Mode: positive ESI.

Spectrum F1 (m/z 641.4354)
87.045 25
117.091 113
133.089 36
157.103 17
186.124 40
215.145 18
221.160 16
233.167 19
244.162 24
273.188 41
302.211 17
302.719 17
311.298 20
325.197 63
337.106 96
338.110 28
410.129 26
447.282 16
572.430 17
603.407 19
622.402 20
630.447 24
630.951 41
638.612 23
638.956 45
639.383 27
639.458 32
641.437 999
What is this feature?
Low-mass fragments fit 117.091 C6H13O2+, 87.045 C4H7O2+. No confident formula. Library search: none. Elutes at 7.6 min.

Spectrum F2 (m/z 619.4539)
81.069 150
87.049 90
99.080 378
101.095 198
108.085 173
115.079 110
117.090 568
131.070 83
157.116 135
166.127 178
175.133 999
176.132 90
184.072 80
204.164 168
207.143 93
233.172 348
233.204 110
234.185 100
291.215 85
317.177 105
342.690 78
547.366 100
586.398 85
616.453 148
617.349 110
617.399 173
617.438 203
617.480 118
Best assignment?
Low-mass fragments fit 131.070 C6H11O3+, 81.069 C6H9+. No confident formula. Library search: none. Elutes at 7.6 min.

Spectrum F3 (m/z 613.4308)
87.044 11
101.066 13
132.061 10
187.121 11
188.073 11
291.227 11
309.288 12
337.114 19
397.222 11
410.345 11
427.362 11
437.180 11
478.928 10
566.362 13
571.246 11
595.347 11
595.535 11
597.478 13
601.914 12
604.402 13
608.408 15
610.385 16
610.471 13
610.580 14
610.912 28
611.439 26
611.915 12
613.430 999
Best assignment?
Ion formula probably C32H62NaO9+. This ion alone may not settle the call. Elutes at 7.6 min.

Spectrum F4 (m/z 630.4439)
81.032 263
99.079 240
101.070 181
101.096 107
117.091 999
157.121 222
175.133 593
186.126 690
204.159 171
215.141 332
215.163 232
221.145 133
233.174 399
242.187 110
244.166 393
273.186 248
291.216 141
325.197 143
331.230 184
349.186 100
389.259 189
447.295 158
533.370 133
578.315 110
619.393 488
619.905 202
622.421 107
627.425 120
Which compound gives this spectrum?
Low-mass fragments fit 101.096 C6H13O+, 101.070 C4H9N2O+. No confident formula. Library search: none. Elutes at 7.6 min.

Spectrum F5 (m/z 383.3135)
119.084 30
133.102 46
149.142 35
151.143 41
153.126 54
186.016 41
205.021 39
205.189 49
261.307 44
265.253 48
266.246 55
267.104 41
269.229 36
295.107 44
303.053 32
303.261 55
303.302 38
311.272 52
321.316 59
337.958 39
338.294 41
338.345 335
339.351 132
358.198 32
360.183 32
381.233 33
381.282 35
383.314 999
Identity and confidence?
Low-mass fragments fit 133.102 C10H13+. No confident formula. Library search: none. Elutes at 7.6 min.

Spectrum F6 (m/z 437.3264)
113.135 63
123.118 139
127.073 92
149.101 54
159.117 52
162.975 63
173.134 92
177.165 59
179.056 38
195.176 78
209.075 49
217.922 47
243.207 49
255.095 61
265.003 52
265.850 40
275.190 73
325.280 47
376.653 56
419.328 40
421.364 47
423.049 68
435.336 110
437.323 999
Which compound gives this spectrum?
Ion formula probably C26H45O5+. A better scan would help confirm this. Elutes at 7.7 min.

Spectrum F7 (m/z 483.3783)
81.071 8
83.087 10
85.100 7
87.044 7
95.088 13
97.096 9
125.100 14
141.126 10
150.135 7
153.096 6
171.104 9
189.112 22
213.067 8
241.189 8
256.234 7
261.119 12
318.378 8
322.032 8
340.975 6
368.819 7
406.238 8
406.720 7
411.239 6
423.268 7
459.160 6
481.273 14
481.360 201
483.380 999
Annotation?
Ion formula probably C30H52NaO3+. A better scan would help confirm this. Elutes at 7.7 min.

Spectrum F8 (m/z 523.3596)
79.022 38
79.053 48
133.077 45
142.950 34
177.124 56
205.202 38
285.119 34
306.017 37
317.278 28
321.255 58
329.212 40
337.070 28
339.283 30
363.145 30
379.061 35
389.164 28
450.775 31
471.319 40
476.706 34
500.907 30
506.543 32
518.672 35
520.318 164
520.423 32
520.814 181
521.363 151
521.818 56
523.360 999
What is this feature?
Ion formula probably C30H51O7+. A better scan would help confirm this. Elutes at 7.7 min.

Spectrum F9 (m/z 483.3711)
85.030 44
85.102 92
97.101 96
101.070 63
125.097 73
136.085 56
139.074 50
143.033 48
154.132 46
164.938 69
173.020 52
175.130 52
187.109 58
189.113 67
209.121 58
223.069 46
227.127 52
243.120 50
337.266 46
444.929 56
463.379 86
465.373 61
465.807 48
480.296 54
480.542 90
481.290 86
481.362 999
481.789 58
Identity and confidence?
Low-mass fragments fit 125.097 C8H13O+, 101.070 C4H9N2O+, 97.101 C7H13+. No confident formula. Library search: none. Elutes at 7.7 min.

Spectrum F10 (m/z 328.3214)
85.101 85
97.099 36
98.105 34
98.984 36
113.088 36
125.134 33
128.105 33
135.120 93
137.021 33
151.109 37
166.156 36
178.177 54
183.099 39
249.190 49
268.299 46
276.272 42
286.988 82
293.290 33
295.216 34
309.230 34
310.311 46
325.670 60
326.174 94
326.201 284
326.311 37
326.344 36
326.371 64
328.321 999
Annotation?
Precursor loses H2O to 310.311. Ion formula C20H42NO2+; adduct and structure open. Elutes at 7.8 min.

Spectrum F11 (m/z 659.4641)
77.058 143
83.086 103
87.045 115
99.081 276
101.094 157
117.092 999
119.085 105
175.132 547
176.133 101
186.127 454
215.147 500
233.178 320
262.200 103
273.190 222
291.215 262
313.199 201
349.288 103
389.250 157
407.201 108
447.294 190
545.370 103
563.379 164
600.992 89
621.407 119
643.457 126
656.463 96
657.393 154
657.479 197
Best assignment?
Low-mass fragments fit 119.085 C9H11+, 99.081 C6H11O+, 83.086 C6H11+. No confident formula. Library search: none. Elutes at 7.8 min.

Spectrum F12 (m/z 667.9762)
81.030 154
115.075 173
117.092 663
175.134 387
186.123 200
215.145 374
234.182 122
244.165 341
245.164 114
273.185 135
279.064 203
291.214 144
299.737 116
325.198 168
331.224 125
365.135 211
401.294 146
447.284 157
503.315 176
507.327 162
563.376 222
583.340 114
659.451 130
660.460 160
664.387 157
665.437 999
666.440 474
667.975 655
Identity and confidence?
Low-mass fragments fit 117.092 C6H13O2+, 115.075 C6H11O2+. No confident formula. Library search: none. Elutes at 7.8 min.

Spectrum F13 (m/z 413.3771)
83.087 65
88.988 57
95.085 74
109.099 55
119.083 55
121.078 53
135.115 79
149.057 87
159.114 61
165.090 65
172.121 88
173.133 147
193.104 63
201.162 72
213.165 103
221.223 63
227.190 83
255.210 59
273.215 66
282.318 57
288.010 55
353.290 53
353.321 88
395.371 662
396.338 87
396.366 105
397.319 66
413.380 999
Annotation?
Low-mass fragments fit 173.133 C13H17+, 95.085 C7H11+. No confident formula. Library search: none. Elutes at 7.8 min.

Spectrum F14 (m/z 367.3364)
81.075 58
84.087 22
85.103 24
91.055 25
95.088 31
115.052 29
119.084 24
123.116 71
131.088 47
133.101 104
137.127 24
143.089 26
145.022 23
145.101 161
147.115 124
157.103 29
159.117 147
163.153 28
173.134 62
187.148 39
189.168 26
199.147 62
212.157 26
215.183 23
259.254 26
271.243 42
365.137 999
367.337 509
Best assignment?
Ion formula C27H43+; adduct and structure open. A better scan would help confirm this. Elutes at 7.8 min.

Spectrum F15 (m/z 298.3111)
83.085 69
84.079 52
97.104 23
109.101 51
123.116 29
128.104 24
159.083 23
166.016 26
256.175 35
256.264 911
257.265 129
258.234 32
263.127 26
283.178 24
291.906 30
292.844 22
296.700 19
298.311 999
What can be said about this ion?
Precursor loses C3H6 to 256.264. C19H40NO+; most likely C19H39NO as [M+H]+. No structure assigned. A better scan would help confirm this. Confidence 0.92. Elutes at 7.9 min.
Ranked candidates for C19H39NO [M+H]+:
- 0.30 Palmitoylisopropylamide, CCCCCCCCCCCCCCCC(=O)NC(C)C
- 0.03 Hexadecanoic acid propylamide, CCCCCCCCCCCCCCCC(=O)NCCC
- 0.67 something else

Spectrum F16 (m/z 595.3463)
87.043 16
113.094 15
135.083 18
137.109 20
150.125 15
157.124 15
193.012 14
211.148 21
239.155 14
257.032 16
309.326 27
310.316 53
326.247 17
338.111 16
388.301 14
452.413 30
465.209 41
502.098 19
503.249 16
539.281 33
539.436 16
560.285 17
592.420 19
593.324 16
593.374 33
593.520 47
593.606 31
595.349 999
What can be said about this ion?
Ion formula probably C30H52NaO10+. This ion alone may not settle the call. Elutes at 7.9 min.

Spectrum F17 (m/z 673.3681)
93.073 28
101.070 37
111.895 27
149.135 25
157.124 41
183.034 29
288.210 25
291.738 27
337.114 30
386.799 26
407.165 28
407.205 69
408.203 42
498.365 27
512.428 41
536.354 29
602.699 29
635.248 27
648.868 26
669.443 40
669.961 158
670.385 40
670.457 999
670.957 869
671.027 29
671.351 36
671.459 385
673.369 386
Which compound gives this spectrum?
Ion formula probably C39H54NaO8+. This ion alone may not settle the call. Much of the strong signal is not assigned to this ion. Elutes at 7.9 min.

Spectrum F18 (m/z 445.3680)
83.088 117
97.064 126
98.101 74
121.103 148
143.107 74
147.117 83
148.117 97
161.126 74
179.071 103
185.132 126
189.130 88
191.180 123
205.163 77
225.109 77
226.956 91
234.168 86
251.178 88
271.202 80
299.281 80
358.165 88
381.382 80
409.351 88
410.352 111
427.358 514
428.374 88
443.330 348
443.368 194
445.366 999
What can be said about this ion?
Precursor loses H2O to 427.358. Ion formula C29H49O3+; adduct and structure open. Elutes at 7.9 min.

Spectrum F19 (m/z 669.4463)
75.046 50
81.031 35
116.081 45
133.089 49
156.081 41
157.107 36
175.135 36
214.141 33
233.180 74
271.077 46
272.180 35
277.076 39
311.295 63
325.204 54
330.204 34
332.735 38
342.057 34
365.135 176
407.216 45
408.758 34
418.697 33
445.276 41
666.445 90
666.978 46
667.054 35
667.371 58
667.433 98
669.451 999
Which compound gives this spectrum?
Low-mass fragments fit 157.107 C6H13N4O+, 156.081 C11H10N+, 116.081 C4H10N3O+. No confident formula. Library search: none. Elutes at 7.9 min.

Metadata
Organism or sample type: Homo sapiens
Acquired on: maXis
Sample metadata: material: feces
Dataset: Danone fermentation study
Tags: fecal, fermentation, fermented foods
